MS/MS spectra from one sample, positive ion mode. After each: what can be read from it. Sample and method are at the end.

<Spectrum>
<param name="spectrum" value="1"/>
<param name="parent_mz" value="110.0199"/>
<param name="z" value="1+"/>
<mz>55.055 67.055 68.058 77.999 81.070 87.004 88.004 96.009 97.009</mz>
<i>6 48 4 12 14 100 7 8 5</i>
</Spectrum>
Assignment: Unknown. Elutes at 344 s.

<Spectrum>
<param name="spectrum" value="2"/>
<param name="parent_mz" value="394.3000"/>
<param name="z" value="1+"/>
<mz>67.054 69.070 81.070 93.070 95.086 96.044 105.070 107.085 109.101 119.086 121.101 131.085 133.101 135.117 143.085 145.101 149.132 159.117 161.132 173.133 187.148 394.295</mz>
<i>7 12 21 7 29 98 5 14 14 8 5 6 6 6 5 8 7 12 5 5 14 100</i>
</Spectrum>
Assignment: Low-mass fragments fit 173.133 C13H17+, 161.132 C12H17+, 159.117 C12H15+, 149.132 C11H17+, 145.101 C11H13+, 143.085 C11H11+, 135.117 C10H15+, 133.101 C10H13+, 131.085 C10H11+, 121.101 C9H13+, 119.086 C9H11+, 109.101 C8H13+, 107.085 C8H11+, 96.044 C5H6NO+, 95.086 C7H11+, 93.070 C7H9+, 81.070 C6H9+, 69.070 C5H9+, 67.054 C5H7+. Elutes at 342 s.

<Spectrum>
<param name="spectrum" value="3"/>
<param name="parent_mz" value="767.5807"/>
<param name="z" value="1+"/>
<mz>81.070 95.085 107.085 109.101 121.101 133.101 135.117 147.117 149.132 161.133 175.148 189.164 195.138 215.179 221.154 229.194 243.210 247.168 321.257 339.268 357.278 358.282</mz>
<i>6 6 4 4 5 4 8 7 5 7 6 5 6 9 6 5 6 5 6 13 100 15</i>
<ion>"C6H9+" "C7H11+" "C8H11+" "C8H13+" "C9H13+" "C10H13+" "C10H15+" "C11H15+" "C11H17+" "C12H17+" "C13H19+" "C14H21+" "C12H19O2+" "C16H23+" "C14H21O2+" "C17H25+" "C18H27+" "C16H23O2+" "C24H33+" "C24H35O+" "C24H37O2+" ""</ion>
</Spectrum>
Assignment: [M+H]+ of C48H78O7; a weak lead is CC(CCC(=O)OC1CCC2(C)C(CCC3C2CC(O)C2(C)C(C(C)CCC(=O)O)CCC32)C1)C1CCC2C3CCC4CC(O)CCC4(C)C3CC(O)C12C or something close to it. Likely class: Steroids and steroid derivatives. Elutes at 347 s.

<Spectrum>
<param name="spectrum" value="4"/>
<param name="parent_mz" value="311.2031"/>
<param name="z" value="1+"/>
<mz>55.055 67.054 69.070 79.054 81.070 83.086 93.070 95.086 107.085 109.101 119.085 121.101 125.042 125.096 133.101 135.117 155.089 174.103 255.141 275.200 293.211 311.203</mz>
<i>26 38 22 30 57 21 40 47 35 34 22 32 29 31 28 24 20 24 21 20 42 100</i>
<ion>"C4H7+" "C5H7+" "C5H9+" "C6H7+" "C6H9+" "C6H11+" "C7H9+" "C7H11+" "C8H11+" "C8H13+" "C9H11+ loss of C9H20O2S" "C9H13+ loss of C9H18O2S" "C7H9S+ loss of C11H22O2" "C8H13O+ loss of C10H18OS" "C10H13+ loss of C8H18O2S" "C10H15+ loss of C8H16O2S" "C9H15S+ loss of C9H16O2" "" "C14H23O2S+ loss of C4H8" "C18H27O2+ loss of H4S" "" "precursor"</ion>
</Spectrum>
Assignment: Best ion formula, uncertain: C18H31O2S+. Elutes at 343 s.

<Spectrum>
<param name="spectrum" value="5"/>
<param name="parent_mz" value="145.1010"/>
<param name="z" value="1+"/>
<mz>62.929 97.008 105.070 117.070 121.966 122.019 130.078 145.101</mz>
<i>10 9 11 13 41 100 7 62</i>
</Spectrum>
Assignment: Best ion formula, uncertain: C11H13+. Possibly formed in the source. Some main peaks are unassigned, so the spectrum may be mixed. Elutes at 341 s.

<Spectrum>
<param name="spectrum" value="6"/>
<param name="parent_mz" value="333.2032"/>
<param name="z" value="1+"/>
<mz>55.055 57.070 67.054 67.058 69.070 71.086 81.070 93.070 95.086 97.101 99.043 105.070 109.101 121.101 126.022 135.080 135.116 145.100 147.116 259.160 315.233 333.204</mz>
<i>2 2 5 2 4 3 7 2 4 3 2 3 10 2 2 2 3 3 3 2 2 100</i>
<ion>"C4H7+" "C4H9+" "C5H7+" "" "C5H9+" "C5H11+" "C6H9+" "C7H9+" "C7H11+" "C7H13+" "" "C8H9+" "C8H13+" "C9H13+" "" "C9H11O+ loss of C9H19NaO3" "C10H15+ loss of C8H15NaO4" "" "C11H15+ loss of C7H15NaO4" "" "" "precursor"</ion>
</Spectrum>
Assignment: C18H30NaO4+; most likely C18H30O4 as [M+Na]+. No structure assigned. A better scan would help confirm this. Elutes at 353 s.

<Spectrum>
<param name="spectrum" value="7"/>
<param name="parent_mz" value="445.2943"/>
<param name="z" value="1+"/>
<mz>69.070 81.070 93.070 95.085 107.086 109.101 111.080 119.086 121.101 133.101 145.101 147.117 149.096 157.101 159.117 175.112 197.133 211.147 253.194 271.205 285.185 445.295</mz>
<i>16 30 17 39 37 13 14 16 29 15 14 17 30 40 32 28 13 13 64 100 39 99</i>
<ion>"C5H9+" "C6H9+" "C7H9+" "C7H11+" "C8H11+" "C8H13+" "C7H11O+" "C9H11+" "C9H13+" "C10H13+" "C11H13+" "C11H15+" "C10H13O+" "C12H13+" "C12H15+" "C12H15O+" "C15H17+" "C16H19+" "" "C19H27O+ loss of C8H14O4" "C19H25O2+ loss of C8H16O3" "precursor"</ion>
</Spectrum>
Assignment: C27H41O5+; most likely C27H40O5 as [M+H]+. No structure assigned. Likely class: Steroids and steroid derivatives. Elutes at 342 s.

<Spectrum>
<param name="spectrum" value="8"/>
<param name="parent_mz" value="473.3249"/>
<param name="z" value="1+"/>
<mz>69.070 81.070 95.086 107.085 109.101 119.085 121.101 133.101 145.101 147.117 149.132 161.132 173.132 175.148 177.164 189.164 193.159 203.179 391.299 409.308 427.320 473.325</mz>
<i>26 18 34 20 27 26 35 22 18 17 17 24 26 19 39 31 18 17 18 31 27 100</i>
<ion>"C5H9+" "C6H9+" "C7H11+" "C8H11+" "C8H13+" "C9H11+" "C9H13+" "C10H13+" "C11H13+" "C11H15+" "C11H17+" "C12H17+" "C13H17+" "C13H19+" "C13H21+" "C14H21+" "C13H21O+" "C15H23+" "" "C26H42NaO2+ loss of CH2O2 + H2O" "C26H44NaO3+ loss of CH2O2" "precursor"</ion>
</Spectrum>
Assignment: Tentatively trihydroxycholestanoic acid, CC(CCCC(C)C1CCC2C3C(O)CC4CC(O)CCC4(C)C3CC(O)C12C)C(=O)O (C27H46O5, [M+Na]+). This ion alone may not settle the call. Elutes at 352 s.

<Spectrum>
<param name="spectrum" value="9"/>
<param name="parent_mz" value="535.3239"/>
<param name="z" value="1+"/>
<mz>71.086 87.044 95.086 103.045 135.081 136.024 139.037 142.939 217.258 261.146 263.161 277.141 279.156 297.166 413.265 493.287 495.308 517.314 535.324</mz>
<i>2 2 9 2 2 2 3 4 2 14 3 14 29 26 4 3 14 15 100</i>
<ion>"C5H11+" "C4H7O2+" "C7H11+" "" "" "" "C5H8NaO3+" "" "" "C14H22NaO3+" "C14H24NaO3+" "C14H22NaO4+" "C14H24NaO4+" "C14H26NaO5+" "C24H38NaO4+ loss of C4H10O4" "" "" "C28H46NaO7+ loss of H2O" "precursor"</ion>
</Spectrum>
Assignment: Best ion formula, uncertain: C28H48NaO8+. Elutes at 345 s.

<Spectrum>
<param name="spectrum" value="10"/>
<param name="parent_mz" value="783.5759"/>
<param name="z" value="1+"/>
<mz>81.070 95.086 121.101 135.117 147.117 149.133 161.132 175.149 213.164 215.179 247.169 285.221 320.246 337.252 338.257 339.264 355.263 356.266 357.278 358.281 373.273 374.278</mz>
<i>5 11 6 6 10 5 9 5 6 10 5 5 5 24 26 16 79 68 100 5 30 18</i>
<ion>"C6H9+" "C7H11+" "C9H13+" "C10H15+" "C11H15+" "C11H17+" "C12H17+" "" "C16H21+" "C16H23+" "C16H23O2+" "C20H29O+" "" "C24H33O+" "" "" "C24H35O2+" "" "C24H37O2+" "" "C24H37O3+" ""</ion>
</Spectrum>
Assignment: Best ion formula, uncertain: C48H79O8+. Elutes at 349 s.

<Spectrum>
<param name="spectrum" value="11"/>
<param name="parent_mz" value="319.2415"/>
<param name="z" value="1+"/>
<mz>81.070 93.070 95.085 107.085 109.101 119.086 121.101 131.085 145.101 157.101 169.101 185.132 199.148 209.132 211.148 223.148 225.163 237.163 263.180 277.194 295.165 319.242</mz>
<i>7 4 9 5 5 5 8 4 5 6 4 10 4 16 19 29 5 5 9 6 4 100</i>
<ion>"C6H9+" "C7H9+" "C7H11+" "C8H11+" "C8H13+" "C9H11+" "C9H13+ loss of C15H18" "C10H11+ loss of C14H20" "C11H13+ loss of C13H18" "C12H13+ loss of C12H18" "C13H13+ loss of C11H18" "C14H17+ loss of C10H14" "C15H19+ loss of C9H12" "C16H17+ loss of C8H14" "C16H19+ loss of C8H12" "C17H19+ loss of C7H12" "C17H21+ loss of C7H10" "C18H21+ loss of C6H10" "C20H23+ loss of C4H8" "C21H25+ loss of C3H6" "" "precursor"</ion>
</Spectrum>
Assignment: Best ion formula, uncertain: C24H31+. Elutes at 350 s.

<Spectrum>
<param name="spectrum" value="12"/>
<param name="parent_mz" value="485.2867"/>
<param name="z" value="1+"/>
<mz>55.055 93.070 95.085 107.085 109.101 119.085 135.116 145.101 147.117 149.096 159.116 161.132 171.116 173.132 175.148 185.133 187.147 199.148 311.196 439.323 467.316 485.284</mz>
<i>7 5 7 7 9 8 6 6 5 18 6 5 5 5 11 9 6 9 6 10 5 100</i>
<ion>"C4H7+" "C7H9+" "C7H11+" "C8H11+" "C8H13+" "C9H11+" "C10H15+" "C11H13+" "C11H15+" "C10H13O+" "C12H15+" "C12H17+" "C13H15+" "C13H17+" "C13H19+" "C14H17+" "C14H19+" "C15H19+" "" "" "" "precursor"</ion>
</Spectrum>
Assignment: C27H42NaO6+; most likely C27H42O6 as [M+Na]+. No structure assigned. This ion alone may not settle the call. Elutes at 341 s.

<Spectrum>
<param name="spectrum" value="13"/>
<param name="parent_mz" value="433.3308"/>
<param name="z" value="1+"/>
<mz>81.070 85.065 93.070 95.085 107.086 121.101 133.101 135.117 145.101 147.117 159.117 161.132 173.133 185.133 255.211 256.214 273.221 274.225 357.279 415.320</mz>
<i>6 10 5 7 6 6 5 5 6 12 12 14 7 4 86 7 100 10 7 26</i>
<ion>"C6H9+" "C5H9O+" "C7H9+" "C7H11+" "C8H11+" "C9H13+" "C10H13+" "C10H15+" "C11H13+" "C11H15+" "C12H15+" "C12H17+" "C13H17+" "C14H17+" "C19H27+ loss of C8H18O4" "" "C19H29O+ loss of C8H16O3" "" "C24H37O2+ loss of C3H8O2" "C27H43O3+ loss of H2O"</ion>
</Spectrum>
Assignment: [M+H]+ of C27H44O4; a weak lead is Barbourgenin, CC1C2C(CC3C4CCC5CC(O)CCC5(C)C4CCC32C)OC12CCC(CO)CO2 or something close to it. Elutes at 343 s.

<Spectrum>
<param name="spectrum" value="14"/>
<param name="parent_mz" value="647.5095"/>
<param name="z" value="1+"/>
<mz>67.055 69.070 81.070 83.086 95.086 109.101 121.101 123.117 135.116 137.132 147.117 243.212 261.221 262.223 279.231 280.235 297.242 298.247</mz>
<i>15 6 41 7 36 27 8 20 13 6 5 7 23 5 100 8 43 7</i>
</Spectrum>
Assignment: Ranked ion formulas (unconfirmed): C36H71O9+ 0.82; C37H67N4O5+ 0.13. If right, neutral C36H70O9, [M+H]+. If C36H71O9+: fragment formulas: 297.242 C18H33O3+, 279.231 C18H31O2+, 261.221 C18H29O+, 243.212 C18H27+, 147.117 C11H15+, 137.132 C10H17+, 135.116 C10H15+, 123.117 C9H15+, 121.101 C9H13+, 109.101 C8H13+, 95.086 C7H11+, 83.086 C6H11+, 81.070 C6H9+, 69.070 C5H9+, 67.055 C5H7+. Elutes at 353 s.

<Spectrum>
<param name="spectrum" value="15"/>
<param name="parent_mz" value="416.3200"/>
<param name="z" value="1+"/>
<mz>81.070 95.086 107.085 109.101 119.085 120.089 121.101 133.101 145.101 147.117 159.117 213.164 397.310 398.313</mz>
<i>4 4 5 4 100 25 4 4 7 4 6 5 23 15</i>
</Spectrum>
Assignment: Low-mass fragments fit 159.117 C12H15+, 145.101 C11H13+, 119.085 C9H11+, 107.085 C8H11+. Elutes at 350 s.

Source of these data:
Species: Mus musculus
Acquired on: Q Exactive
This injection: strain: C57BL/6N; method: C18 reverse phase, positive mode, Q Exactive; latitude and longitude as deposited: 42.06 N, 87.67 W; sleep: sleep deprivation; time: pre sleep deprivation; treatment: MV; extract: methanol-water (1:1); material: stool
Data set: ONR Primary - Stool
